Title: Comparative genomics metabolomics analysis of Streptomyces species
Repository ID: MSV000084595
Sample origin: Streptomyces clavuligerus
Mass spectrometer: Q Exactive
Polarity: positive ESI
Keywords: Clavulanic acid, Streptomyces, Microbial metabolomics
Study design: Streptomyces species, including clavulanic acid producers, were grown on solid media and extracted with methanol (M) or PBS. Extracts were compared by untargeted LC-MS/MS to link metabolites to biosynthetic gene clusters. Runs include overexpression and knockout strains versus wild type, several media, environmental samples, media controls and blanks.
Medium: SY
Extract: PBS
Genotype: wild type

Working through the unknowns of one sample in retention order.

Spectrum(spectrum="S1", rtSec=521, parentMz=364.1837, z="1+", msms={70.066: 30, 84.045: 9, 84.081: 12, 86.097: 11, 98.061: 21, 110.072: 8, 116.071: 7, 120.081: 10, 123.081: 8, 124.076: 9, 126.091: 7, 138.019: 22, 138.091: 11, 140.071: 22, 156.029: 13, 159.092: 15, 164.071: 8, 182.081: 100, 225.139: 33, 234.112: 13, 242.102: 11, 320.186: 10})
Low-mass fragments fit 159.092 C10H11N2+, 140.071 C7H10NO2+, 138.091 C8H12NO+, 126.091 C7H12NO+, 124.076 C7H10NO+, 123.081 C8H11O+, 120.081 C8H10N+, 116.071 C5H10NO2+, 110.072 C5H8N3+, 98.061 C5H8NO+, 86.097 C5H12N+, 84.081 C5H10N+. Often a marker: 159.092 (tryptophan immonium); isomers are possible. No confident formula. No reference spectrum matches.

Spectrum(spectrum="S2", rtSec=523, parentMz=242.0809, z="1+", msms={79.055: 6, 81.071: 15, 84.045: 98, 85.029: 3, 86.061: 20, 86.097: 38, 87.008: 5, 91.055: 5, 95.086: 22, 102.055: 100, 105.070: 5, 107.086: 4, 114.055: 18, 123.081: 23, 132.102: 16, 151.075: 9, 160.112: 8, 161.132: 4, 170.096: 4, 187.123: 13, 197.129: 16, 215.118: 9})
Best ion formula, uncertain: C14H12NO3+. This ion alone may not settle the call.

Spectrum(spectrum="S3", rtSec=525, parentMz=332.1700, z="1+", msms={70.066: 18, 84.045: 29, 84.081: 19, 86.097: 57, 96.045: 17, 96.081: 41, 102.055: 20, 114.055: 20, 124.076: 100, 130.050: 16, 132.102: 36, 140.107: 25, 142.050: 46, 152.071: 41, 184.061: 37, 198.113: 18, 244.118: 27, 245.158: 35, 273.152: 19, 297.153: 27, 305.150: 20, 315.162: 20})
Best ion formula, uncertain: C15H26NO7+.
Annotated peaks: 70.066: C4H8N+; 84.045: C4H6NO+; 84.081: C5H10N+; 86.097: C5H12N+; 96.045: C5H6NO+; 96.081: C6H10N+; 102.055: C4H8NO2+; 114.055: C5H8NO2+; 124.076: C7H10NO+; 130.050: C5H8NO3+; 132.102: C6H14NO2+; 140.107: C8H14NO+; 142.050: C6H8NO3+; 152.071: C8H10NO2+; 184.061: C8H10NO4+; 198.113: C10H16NO3+; 244.118: C11H18NO5+ (C4H8O2 lost)

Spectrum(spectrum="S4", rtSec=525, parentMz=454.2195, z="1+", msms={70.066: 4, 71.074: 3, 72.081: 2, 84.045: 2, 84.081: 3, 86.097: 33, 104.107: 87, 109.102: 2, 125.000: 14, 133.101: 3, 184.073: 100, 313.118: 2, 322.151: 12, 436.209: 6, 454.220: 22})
A weak lead: LPC 11:2;O2, C19H36NO9P, [M+H]+.
Annotated peaks: 86.097: C5H12N+; 104.107: C5H14NO+; 125.000: C2H6O4P+; 184.073: C5H15NO4P+; 436.209: C19H35NO8P+ (H2O lost); 454.220: C19H37NO9P+ (precursor)

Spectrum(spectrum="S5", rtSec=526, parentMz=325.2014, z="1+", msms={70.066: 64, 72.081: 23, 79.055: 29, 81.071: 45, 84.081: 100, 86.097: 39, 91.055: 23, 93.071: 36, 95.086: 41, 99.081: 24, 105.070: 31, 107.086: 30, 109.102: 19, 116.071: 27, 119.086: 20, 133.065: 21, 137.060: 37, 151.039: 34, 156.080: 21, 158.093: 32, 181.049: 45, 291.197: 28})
Low-mass fragments fit 119.086 C9H11+, 116.071 C5H10NO2+, 109.102 C8H13+, 107.086 C8H11+, 105.070 C8H9+, 99.081 C6H11O+, 95.086 C7H11+, 91.055 C7H7+, 86.097 C5H12N+, 84.081 C5H10N+, 81.071 C6H9+. Often a marker: 91.055 (benzyl or tropylium), 86.097 (leucine or isoleucine immonium), 84.081 (lysine or pipecolate immonium); isomers are possible. No confident formula. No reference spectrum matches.

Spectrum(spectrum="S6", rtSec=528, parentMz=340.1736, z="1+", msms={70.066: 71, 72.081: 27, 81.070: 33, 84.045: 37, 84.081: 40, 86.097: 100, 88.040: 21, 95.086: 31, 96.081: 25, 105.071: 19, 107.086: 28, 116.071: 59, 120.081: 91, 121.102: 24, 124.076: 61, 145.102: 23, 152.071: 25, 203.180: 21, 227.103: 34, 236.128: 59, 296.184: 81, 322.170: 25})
Losses from the precursor: CO2 to 296.184. Low-mass fragments fit 145.102 C11H13+, 124.076 C7H10NO+, 121.102 C9H13+, 120.081 C8H10N+, 116.071 C5H10NO2+, 107.086 C8H11+, 105.071 C8H9+, 96.081 C6H10N+, 95.086 C7H11+, 88.040 C3H6NO2+, 86.097 C5H12N+, 84.081 C5H10N+, 81.070 C6H9+, 72.081 C4H10N+. Often a marker: 120.081 (phenylalanine immonium), 86.097 (leucine or isoleucine immonium), 84.081 (lysine or pipecolate immonium); isomers are possible. No confident formula. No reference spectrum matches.

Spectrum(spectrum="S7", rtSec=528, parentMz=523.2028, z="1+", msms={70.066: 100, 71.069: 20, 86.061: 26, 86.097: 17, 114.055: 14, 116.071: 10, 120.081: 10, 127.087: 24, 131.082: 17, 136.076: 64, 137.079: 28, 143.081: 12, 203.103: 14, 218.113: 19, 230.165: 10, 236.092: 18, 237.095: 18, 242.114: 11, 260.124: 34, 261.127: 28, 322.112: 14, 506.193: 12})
Ion C23H31N4O10+, likely [M+H]+ of C23H30N4O10; structure open.
Possible structures for C23H30N4O10 [M+H]+ (probability): O=C(O)CCC(=O)NC(Cc1ccc(O)cc1)C(=O)NCC(=O)N1CCCC1C(=O)NC(CO)C(=O)O (in silico) 18%; none of these 82%
Annotated peaks: 70.066: C4H8N+; 86.061: C4H8NO+; 86.097: C5H12N+; 114.055: C5H8NO2+; 116.071: C5H10NO2+; 120.081: C8H10N+; 127.087: C6H11N2O+; 131.082: C5H11N2O2+; 136.076: C8H10NO+; 143.081: C6H11N2O2+; 203.103: C8H15N2O4+; 218.113: C8H16N3O4+; 230.165: C14H20N3+; 236.092: C12H14NO4+; 242.114: C10H16N3O4+; 260.124: C10H18N3O5+; 261.127: C17H15N3+•

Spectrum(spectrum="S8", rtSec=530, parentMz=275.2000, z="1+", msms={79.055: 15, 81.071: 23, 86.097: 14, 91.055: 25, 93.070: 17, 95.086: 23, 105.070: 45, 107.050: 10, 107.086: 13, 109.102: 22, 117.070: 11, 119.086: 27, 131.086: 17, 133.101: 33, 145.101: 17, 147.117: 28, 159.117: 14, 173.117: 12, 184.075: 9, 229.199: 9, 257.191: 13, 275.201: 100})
Losses from the precursor: H2O to 257.191. Low-mass fragments fit 159.117 C12H15+, 147.117 C11H15+, 145.101 C11H13+, 133.101 C10H13+, 131.086 C10H11+, 119.086 C9H11+, 117.070 C9H9+, 109.102 C8H13+, 107.086 C8H11+, 107.050 C7H7O+, 105.070 C8H9+, 95.086 C7H11+, 93.070 C7H9+, 91.055 C7H7+, 86.097 C5H12N+, 81.071 C6H9+, 79.055 C6H7+. Often a marker: 91.055 (benzyl or tropylium); isomers are possible. No confident formula. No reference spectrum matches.

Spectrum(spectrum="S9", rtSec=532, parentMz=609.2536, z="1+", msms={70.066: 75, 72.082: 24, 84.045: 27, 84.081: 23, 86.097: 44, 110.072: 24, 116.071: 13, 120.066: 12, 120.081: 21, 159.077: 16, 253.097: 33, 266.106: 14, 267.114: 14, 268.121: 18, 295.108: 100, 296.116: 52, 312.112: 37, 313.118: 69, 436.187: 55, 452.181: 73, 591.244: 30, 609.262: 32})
Losses from the precursor: H2O to 591.244. Low-mass fragments fit 159.077 C6H11N2O3+, 120.081 C8H10N+, 120.066 C4H10NO3+, 116.071 C5H10NO2+, 110.072 C5H8N3+, 86.097 C5H12N+, 84.081 C5H10N+, 84.045 C4H6NO+. Often a marker: 120.081 (phenylalanine immonium), 110.072 (histidine immonium), 86.097 (leucine or isoleucine immonium); isomers are possible. No confident formula. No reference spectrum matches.

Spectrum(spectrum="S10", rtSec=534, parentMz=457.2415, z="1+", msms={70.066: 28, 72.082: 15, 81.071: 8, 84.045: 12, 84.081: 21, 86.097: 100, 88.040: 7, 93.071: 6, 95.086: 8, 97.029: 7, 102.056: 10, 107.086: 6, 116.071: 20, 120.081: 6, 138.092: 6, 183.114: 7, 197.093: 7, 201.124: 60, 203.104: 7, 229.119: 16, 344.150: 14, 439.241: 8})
Low-mass fragments fit 138.092 C8H12NO+, 120.081 C8H10N+, 116.071 C5H10NO2+, 102.056 C4H8NO2+, 95.086 C7H11+, 86.097 C5H12N+, 84.081 C5H10N+, 84.045 C4H6NO+. Often a marker: 86.097 (leucine or isoleucine immonium), 84.081 (lysine or pipecolate immonium); isomers are possible. No confident formula. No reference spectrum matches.

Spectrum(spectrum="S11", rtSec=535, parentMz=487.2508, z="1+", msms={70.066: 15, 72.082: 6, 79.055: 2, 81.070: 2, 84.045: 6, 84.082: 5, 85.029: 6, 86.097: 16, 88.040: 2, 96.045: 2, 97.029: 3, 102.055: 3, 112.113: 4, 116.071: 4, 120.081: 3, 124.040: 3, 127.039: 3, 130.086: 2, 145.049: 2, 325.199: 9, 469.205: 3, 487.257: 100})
Losses from the precursor: C6H10O5 to 325.199. Low-mass fragments fit 130.086 C6H12NO2+, 127.039 C6H7O3+, 124.040 C6H6NO2+, 120.081 C8H10N+, 116.071 C5H10NO2+, 112.113 C7H14N+, 102.055 C4H8NO2+, 97.029 C5H5O2+, 96.045 C5H6NO+, 88.040 C3H6NO2+, 86.097 C5H12N+, 84.045 C4H6NO+, 81.070 C6H9+, 79.055 C6H7+. Often a marker: 120.081 (phenylalanine immonium), 86.097 (leucine or isoleucine immonium), 84.045 (glutamate or glutamine fragment); isomers are possible. No confident formula. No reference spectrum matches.

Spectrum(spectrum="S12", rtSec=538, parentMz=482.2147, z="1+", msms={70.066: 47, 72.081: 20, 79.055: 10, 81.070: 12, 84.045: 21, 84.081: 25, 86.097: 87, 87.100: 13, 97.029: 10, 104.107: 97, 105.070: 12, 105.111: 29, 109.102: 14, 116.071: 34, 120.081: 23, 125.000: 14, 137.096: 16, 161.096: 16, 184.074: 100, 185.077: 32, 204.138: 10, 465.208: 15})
Low-mass fragments fit 137.096 C9H13O+, 120.081 C8H10N+, 116.071 C5H10NO2+, 109.102 C8H13+, 105.070 C8H9+, 104.107 C5H14NO+, 97.029 C5H5O2+, 86.097 C5H12N+, 84.045 C4H6NO+, 81.070 C6H9+, 79.055 C6H7+, 72.081 C4H10N+. Often a marker: 120.081 (phenylalanine immonium), 104.107 (choline), 84.045 (glutamate or glutamine fragment); isomers are possible. Tentative formulas, best first: C25H33NNaO7+ (71% of fragment height). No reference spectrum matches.

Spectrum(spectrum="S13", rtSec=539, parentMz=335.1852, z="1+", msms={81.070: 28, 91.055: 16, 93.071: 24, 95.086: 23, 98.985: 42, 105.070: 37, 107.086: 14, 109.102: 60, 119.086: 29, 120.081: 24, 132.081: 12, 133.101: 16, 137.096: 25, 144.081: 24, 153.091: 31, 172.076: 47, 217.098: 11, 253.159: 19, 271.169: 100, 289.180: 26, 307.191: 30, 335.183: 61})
Losses from the precursor: CO to 307.191, CH2O2 to 289.180, CH2O2 + H2O to 271.169. Low-mass fragments fit 144.081 C10H10N+, 137.096 C9H13O+, 133.101 C10H13+, 132.081 C9H10N+, 120.081 C8H10N+, 119.086 C9H11+, 109.102 C8H13+, 107.086 C8H11+, 105.070 C8H9+, 95.086 C7H11+, 93.071 C7H9+, 91.055 C7H7+, 81.070 C6H9+. Often a marker: 120.081 (phenylalanine immonium), 91.055 (benzyl or tropylium); isomers are possible. No confident formula. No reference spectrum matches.

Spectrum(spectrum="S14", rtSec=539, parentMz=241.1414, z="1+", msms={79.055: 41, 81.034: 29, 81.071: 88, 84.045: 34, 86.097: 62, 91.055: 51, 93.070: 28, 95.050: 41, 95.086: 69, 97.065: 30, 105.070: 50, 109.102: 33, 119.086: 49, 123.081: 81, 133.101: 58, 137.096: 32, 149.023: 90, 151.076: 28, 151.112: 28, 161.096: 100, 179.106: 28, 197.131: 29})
Low-mass fragments fit 86.097 C5H12N+. Often a marker: 86.097 (leucine or isoleucine immonium); isomers are possible. No confident formula. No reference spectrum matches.

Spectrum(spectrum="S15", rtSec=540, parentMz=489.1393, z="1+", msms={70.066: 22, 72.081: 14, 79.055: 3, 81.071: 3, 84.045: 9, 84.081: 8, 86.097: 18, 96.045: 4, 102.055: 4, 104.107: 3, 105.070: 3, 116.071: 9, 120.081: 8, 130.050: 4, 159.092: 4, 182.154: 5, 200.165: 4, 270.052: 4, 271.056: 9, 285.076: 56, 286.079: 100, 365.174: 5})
Low-mass fragments fit 120.081 C8H10N+, 116.071 C5H10NO2+, 86.097 C5H12N+, 84.081 C5H10N+, 84.045 C4H6NO+. No confident formula. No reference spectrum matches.

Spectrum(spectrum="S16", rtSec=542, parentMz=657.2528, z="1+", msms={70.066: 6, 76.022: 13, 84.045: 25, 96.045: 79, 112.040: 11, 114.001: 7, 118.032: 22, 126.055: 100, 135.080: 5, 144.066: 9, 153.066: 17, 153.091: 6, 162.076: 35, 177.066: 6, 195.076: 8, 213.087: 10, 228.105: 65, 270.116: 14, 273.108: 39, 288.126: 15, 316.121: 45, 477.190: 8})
Low-mass fragments fit 153.066 C7H9N2O2+, 144.066 C6H10NO3+, 135.080 C9H11O+, 126.055 C6H8NO2+, 112.040 C5H6NO2+, 96.045 C5H6NO+, 84.045 C4H6NO+. Often a marker: 84.045 (glutamate or glutamine fragment); isomers are possible. No confident formula. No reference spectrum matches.

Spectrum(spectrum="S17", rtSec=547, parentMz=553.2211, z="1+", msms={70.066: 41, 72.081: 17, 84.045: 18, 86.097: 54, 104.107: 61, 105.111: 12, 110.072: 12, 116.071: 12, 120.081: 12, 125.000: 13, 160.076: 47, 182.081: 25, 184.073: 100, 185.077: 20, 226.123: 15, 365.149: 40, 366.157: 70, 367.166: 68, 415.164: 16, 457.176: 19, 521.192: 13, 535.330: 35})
Low-mass fragments fit 160.076 C10H10NO+, 120.081 C8H10N+, 116.071 C5H10NO2+, 110.072 C5H8N3+, 104.107 C5H14NO+, 86.097 C5H12N+, 84.045 C4H6NO+, 72.081 C4H10N+. Often a marker: 104.107 (choline), 84.045 (glutamate or glutamine fragment); isomers are possible. No confident formula. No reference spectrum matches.

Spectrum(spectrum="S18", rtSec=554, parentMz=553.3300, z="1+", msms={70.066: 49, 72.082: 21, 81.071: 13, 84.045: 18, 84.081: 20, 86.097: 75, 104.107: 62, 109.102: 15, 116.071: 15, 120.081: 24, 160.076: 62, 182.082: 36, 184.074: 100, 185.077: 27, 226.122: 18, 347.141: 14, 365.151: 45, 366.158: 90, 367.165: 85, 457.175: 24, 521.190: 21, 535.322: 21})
Losses from the precursor: H2O to 535.322. Low-mass fragments fit 120.081 C8H10N+, 116.071 C5H10NO2+, 109.102 C8H13+, 104.107 C5H14NO+, 86.097 C5H12N+, 84.081 C5H10N+, 84.045 C4H6NO+. Often a marker: 120.081 (phenylalanine immonium), 104.107 (choline), 84.081 (lysine or pipecolate immonium); isomers are possible. No confident formula. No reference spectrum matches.

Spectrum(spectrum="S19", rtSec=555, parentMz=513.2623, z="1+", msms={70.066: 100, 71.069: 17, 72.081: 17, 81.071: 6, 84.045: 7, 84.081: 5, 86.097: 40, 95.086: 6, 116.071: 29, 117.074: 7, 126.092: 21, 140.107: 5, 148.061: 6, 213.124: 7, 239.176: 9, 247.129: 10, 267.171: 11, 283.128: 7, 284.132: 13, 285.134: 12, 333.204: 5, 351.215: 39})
Low-mass fragments fit 148.061 C5H10NO4+, 140.107 C8H14NO+, 126.092 C7H12NO+, 116.071 C5H10NO2+, 95.086 C7H11+, 86.097 C5H12N+, 84.081 C5H10N+, 81.071 C6H9+, 72.081 C4H10N+. Often a marker: 86.097 (leucine or isoleucine immonium); isomers are possible. No confident formula. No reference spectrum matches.

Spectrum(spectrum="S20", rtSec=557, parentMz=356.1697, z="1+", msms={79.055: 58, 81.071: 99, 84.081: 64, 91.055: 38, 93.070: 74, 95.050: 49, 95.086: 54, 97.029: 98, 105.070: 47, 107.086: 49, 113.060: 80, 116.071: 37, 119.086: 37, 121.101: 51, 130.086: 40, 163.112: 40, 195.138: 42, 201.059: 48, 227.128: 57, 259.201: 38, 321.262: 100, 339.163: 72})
Losses from the precursor: C5H7NO3 to 227.128. Low-mass fragments fit 130.086 C6H12NO2+, 121.101 C9H13+, 119.086 C9H11+, 116.071 C5H10NO2+, 113.060 C6H9O2+, 107.086 C8H11+, 105.070 C8H9+, 97.029 C5H5O2+, 95.086 C7H11+, 95.050 C6H7O+, 93.070 C7H9+, 91.055 C7H7+, 84.081 C5H10N+, 81.071 C6H9+, 79.055 C6H7+. Often a marker: 91.055 (benzyl or tropylium), 84.081 (lysine or pipecolate immonium); isomers are possible. No confident formula. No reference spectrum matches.

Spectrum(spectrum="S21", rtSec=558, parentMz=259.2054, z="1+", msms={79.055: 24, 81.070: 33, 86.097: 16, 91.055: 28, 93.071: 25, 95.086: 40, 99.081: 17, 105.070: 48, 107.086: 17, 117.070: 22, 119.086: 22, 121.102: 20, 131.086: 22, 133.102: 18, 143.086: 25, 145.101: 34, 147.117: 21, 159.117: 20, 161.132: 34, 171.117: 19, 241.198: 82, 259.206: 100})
Low-mass fragments fit 171.117 C13H15+, 161.132 C12H17+, 159.117 C12H15+, 147.117 C11H15+, 145.101 C11H13+, 143.086 C11H11+, 133.102 C10H13+, 131.086 C10H11+, 121.102 C9H13+, 119.086 C9H11+, 117.070 C9H9+, 107.086 C8H11+, 105.070 C8H9+, 99.081 C6H11O+, 95.086 C7H11+, 93.071 C7H9+, 91.055 C7H7+, 81.070 C6H9+, 79.055 C6H7+. Often a marker: 91.055 (benzyl or tropylium); isomers are possible. No confident formula. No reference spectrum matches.

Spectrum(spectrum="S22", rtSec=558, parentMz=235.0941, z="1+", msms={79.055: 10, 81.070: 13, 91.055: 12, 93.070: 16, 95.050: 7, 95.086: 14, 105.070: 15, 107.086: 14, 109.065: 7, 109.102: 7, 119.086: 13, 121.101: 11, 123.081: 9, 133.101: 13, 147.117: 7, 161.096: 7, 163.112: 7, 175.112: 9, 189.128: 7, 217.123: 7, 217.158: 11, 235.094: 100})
Ion C11H16NaO4+, likely [M+Na]+ of C11H16O4; structure open.
Annotated peaks: 79.055: C6H7+; 81.070: C6H9+; 91.055: C7H7+; 93.070: C7H9+; 95.050: C6H7O+; 95.086: C7H11+; 105.070: C8H9+; 107.086: C8H11+; 109.065: C7H9O+; 109.102: C8H13+; 119.086: C9H11+; 121.101: C9H13+; 123.081: C8H11O+; 133.101: C10H13+; 161.096: C11H13O+ (H3NaO3 lost); 235.094: C11H16NaO4+ (precursor)
